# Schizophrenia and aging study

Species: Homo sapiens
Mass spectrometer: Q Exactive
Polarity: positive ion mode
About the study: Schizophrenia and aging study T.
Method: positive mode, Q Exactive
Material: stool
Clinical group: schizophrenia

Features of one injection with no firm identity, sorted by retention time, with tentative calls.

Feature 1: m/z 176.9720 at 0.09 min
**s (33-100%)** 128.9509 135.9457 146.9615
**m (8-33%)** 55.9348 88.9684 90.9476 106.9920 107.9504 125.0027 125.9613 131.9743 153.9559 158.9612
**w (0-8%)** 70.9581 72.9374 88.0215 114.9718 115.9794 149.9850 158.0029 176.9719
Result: Reads as inorganic or metal-containing ion. Estimated probability 0.80.

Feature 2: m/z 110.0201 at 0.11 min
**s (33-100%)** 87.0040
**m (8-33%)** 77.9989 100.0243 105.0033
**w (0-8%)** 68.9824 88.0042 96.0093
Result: Reads as magnesium adduct ion (MgC2H4N3O+). Estimated probability 0.91.

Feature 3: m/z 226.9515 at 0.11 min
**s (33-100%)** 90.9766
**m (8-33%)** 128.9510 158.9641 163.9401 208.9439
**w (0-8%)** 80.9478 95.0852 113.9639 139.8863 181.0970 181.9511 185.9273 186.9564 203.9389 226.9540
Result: Reads as inorganic or metal-containing ion. Estimated probability 0.80.

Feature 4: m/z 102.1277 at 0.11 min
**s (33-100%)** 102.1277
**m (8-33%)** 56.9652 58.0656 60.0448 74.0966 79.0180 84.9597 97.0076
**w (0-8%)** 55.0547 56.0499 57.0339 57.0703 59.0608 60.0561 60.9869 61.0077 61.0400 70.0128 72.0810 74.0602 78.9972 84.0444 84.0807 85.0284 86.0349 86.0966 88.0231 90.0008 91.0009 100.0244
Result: C6H16N+; most likely C6H15N as [M+H]+. No structure assigned.

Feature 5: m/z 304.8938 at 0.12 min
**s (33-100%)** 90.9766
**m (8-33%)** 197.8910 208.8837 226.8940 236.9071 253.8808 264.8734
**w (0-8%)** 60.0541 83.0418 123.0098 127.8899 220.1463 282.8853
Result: Reads as inorganic or metal-containing ion. Estimated probability 0.80.

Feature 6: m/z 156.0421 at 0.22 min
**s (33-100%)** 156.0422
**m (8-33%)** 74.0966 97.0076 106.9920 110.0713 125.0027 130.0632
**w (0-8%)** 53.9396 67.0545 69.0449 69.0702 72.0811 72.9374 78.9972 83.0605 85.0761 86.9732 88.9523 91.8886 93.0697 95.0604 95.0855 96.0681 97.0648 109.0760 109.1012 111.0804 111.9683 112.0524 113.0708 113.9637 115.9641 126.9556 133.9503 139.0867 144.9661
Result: Tentative composition C5H11KNO2+. Another ion of the same compound would help confirm this.

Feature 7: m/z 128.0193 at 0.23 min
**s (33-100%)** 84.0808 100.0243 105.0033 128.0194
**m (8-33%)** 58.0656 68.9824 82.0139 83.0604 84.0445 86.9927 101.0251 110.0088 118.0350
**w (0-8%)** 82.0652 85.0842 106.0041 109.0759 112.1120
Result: Reads as magnesium adduct ion (MgC3H6NO3+). Estimated probability 0.86.

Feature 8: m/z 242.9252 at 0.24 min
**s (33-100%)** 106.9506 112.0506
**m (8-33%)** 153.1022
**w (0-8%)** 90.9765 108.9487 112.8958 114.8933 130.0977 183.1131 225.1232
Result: Reads as salt cluster ion (C3H3O6Na3K+). This scan alone may not settle the call. Estimated probability 0.95.
